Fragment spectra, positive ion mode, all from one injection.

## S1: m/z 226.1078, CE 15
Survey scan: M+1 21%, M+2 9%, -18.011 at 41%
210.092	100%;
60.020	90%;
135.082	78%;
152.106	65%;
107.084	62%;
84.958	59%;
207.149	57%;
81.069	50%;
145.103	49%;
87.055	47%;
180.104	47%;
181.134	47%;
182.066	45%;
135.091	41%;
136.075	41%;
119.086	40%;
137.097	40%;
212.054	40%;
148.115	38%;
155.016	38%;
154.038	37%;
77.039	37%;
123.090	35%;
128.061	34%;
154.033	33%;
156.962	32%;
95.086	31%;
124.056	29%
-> Precursor loses CH2O2 to 180.104, C2H2O3 to 152.106. By mass alone: 95.086 C7H11+, 87.055 C3H7N2O+. Elutes at 424 s.

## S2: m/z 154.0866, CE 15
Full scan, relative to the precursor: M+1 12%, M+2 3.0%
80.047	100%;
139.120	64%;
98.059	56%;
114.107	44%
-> Ion formula probably C8H12NO2+. This scan alone may not settle the call. (p = 0.73). Elutes at 431 s.
Peak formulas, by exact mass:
  98.059 = C5H8NO+
  80.047 = C5H6N+

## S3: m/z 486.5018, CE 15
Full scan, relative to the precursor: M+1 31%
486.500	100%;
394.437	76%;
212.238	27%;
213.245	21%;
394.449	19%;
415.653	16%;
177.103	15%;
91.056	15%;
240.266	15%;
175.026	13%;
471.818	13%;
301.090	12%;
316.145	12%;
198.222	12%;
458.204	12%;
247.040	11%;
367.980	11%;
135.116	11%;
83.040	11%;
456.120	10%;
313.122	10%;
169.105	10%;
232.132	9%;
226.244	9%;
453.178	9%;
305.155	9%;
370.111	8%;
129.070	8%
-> Ion formula probably C34H64N+. This spectrum alone may not be enough to confirm it. Elutes at 428 s.

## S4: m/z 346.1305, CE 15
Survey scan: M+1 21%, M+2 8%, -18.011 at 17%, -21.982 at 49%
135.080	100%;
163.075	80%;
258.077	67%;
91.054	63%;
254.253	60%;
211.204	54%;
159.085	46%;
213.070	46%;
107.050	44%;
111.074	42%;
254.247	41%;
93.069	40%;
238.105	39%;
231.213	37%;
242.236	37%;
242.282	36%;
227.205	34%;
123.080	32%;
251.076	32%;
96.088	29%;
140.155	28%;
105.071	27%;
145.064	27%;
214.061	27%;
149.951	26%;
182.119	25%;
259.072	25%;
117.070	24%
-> No confident match or formula. Elutes at 422 s.

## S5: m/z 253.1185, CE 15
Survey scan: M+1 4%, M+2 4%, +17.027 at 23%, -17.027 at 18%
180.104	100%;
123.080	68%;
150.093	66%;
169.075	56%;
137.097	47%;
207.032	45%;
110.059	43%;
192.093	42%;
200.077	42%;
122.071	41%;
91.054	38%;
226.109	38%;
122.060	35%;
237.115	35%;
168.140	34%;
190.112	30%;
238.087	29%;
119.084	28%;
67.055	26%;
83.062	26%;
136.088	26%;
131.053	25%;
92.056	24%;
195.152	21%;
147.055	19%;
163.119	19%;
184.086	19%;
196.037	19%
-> Precursor loses HCN to 226.109. By mass alone: 83.062 C4H7N2+, 67.055 C5H7+. Elutes at 429 s.

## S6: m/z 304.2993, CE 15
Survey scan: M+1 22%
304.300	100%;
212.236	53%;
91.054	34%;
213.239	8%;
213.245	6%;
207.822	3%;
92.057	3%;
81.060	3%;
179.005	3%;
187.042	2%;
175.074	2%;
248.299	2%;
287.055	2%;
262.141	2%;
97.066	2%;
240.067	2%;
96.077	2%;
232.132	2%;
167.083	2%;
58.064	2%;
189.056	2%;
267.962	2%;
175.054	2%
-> [M]+ of C21H38N; probably Benzododecinium, CCCCCCCCCCCC[N+](C)(C)Cc1ccccc1 or a near isomer. This scan alone may not settle the call. (p = 0.88). Elutes at 430 s.
Chance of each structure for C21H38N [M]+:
  Benzododecinium, CCCCCCCCCCCC[N+](C)(C)Cc1ccccc1, p=0.88
  not listed, p=0.12
Peak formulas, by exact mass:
  304.300 = precursor
  212.236 = C14H30N+
  91.054 = C7H7+

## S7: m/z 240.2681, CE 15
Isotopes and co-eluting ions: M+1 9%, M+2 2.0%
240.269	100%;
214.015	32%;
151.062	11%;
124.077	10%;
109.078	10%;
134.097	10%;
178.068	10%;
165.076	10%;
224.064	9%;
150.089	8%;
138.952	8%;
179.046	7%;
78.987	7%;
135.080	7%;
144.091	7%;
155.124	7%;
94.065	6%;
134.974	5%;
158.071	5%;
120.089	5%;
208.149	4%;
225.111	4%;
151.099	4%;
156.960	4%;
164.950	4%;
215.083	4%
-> Composition C16H34N+; not identified further. May be an in-source fragment. Elutes at 426 s.

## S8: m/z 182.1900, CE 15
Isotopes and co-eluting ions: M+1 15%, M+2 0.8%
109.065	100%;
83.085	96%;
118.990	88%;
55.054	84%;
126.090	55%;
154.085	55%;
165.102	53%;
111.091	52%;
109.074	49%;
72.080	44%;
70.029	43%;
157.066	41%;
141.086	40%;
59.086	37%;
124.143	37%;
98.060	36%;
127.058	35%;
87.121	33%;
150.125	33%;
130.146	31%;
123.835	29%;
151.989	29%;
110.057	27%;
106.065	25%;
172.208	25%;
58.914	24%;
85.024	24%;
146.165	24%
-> Ion formula probably C12H24N+. Some main peaks are unassigned, so the spectrum may be mixed. Elutes at 431 s.

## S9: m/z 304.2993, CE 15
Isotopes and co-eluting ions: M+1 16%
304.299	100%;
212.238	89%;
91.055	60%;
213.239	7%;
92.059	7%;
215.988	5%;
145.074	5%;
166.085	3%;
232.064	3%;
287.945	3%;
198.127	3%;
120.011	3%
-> [M]+ of C21H38N; probably Benzododecinium, CCCCCCCCCCCC[N+](C)(C)Cc1ccccc1 or a near isomer. Likely class: Benzene and substituted derivatives. This scan alone may not settle the call. (p = 0.88). Elutes at 419 s.
Chance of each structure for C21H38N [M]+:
  Benzododecinium, CCCCCCCCCCCC[N+](C)(C)Cc1ccccc1, p=0.88
  not listed, p=0.12
Peak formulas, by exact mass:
  304.299 = precursor
  212.238 = C14H30N+
  91.055 = C7H7+

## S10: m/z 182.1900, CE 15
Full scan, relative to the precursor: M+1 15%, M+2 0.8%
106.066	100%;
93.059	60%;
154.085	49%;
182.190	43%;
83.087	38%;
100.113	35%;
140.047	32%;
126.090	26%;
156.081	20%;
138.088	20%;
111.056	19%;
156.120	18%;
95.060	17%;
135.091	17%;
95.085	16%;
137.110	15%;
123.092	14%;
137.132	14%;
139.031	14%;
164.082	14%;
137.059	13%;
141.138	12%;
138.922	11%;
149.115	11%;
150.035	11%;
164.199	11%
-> Ion formula probably C12H24N+. Some main peaks are unassigned, so the spectrum may be mixed. Elutes at 432 s.

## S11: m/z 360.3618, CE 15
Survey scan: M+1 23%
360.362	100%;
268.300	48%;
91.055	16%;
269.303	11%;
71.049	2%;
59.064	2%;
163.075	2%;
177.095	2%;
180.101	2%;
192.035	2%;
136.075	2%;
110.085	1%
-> [M]+ of C25H46N; probably Cetalkonium, CCCCCCCCCCCCCCCC[N+](C)(C)Cc1ccccc1 or a near isomer. This scan alone may not settle the call. (p = 0.77). Elutes at 423 s.
Chance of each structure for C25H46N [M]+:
  Cetalkonium, CCCCCCCCCCCCCCCC[N+](C)(C)Cc1ccccc1, p=0.77
  not listed, p=0.23
Peak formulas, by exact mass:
  360.362 = precursor
  268.300 = C18H38N+
  91.055 = C7H7+

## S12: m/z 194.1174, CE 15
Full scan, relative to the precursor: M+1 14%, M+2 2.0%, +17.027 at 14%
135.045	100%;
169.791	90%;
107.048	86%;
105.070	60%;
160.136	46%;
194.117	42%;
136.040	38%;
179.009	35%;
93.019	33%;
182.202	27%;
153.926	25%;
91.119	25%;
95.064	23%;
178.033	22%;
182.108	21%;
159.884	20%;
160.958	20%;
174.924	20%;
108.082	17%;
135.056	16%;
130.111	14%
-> Ion formula probably C11H16NO2+. Some main peaks are unassigned, so the spectrum may be mixed. Elutes at 420 s.

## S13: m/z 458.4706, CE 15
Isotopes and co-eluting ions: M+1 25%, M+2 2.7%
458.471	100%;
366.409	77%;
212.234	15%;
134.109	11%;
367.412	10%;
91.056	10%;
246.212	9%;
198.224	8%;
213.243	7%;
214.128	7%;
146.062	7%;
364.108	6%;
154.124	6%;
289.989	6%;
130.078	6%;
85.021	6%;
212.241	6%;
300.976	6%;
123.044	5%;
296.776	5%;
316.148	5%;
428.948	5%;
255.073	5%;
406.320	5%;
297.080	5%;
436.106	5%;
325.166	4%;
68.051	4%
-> [M]+ of C32H60N; a weak lead is benzyl-didodecyl-methylazanium, CCCCCCCCCCCC[N+](C)(CCCCCCCCCCCC)Cc1ccccc1 or something close to it. Likely class: Benzene and substituted derivatives. (p = 0.67). Elutes at 425 s.
Chance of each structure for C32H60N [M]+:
  benzyl-didodecyl-methylazanium, CCCCCCCCCCCC[N+](C)(CCCCCCCCCCCC)Cc1ccccc1, p=0.67
  not listed, p=0.33
Peak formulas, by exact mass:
  458.471 = precursor
  366.409 = C25H52N+
  212.234 = C14H30N+
  68.051 = C4H6N+

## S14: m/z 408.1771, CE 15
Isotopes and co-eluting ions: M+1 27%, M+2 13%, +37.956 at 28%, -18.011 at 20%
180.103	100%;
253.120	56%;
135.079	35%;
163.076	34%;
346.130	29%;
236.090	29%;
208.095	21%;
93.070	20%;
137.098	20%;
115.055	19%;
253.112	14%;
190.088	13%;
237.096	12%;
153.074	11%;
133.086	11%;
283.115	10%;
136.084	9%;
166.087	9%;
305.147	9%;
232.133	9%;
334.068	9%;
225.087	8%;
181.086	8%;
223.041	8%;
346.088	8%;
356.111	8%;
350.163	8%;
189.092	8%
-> By mass alone: 93.070 C7H9+. Elutes at 425 s.

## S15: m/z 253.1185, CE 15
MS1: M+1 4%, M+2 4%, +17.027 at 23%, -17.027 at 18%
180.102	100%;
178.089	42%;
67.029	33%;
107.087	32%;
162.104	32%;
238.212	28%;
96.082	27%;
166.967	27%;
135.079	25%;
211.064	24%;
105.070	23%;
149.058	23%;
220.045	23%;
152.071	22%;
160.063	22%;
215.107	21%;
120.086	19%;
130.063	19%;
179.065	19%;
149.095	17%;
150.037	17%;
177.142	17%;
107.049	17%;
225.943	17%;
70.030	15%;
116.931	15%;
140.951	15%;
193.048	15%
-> By mass alone: 96.082 C6H10N+, 70.030 C3H4NO+, 67.029 C3H3N2+. Elutes at 428 s.

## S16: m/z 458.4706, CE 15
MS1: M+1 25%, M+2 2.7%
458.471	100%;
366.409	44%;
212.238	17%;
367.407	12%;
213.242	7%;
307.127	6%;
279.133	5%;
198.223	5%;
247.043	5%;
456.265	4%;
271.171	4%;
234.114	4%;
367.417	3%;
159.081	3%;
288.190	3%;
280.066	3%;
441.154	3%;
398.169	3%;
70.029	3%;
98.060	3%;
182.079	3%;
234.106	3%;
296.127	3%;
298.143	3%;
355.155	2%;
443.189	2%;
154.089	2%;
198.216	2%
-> C32H60N+; most likely C32H60N as [M]+. No structure assigned. (p = 0.74). Elutes at 426 s.
Chance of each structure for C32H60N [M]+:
  benzyl-didodecyl-methylazanium, CCCCCCCCCCCC[N+](C)(CCCCCCCCCCCC)Cc1ccccc1, p=0.47
  benzyl-propyl-di(undecyl)azanium, CCCCCCCCCCC[N+](CCC)(CCCCCCCCCCC)Cc1ccccc1, p=0.05
  not listed, p=0.48
Peak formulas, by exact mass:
  458.471 = precursor
  366.409 = C25H52N+
  212.238 = C14H30N+

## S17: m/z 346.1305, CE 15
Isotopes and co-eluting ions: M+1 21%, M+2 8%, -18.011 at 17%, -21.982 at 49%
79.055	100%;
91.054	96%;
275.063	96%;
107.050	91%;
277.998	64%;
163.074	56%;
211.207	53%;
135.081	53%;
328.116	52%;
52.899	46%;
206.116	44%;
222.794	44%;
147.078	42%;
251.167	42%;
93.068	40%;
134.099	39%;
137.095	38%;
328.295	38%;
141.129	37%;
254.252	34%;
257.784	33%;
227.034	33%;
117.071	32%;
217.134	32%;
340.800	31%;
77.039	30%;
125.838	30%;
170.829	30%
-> By mass alone: 79.055 C6H7+. Elutes at 421 s.

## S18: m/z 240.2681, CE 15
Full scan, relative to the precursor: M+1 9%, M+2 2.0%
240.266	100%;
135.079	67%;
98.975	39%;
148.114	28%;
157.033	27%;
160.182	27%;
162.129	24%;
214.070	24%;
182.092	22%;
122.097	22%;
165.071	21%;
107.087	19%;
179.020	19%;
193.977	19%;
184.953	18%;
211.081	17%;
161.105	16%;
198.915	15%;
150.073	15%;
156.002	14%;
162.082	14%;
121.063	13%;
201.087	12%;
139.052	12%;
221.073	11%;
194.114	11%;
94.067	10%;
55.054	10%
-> Ion formula probably C16H34N+. May be an in-source fragment. Some main peaks are unassigned, so the spectrum may be mixed. Elutes at 425 s.

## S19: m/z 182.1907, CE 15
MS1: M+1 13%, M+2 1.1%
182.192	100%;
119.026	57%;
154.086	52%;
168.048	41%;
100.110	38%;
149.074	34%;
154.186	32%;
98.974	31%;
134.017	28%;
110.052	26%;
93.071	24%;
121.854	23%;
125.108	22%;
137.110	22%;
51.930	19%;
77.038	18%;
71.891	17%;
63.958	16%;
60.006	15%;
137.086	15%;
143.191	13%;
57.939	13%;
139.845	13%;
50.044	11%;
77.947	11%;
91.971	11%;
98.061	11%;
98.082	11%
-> No confident match or formula. Elutes at 420 s.

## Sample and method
Acquired on: Waters SYNAPT G2-S
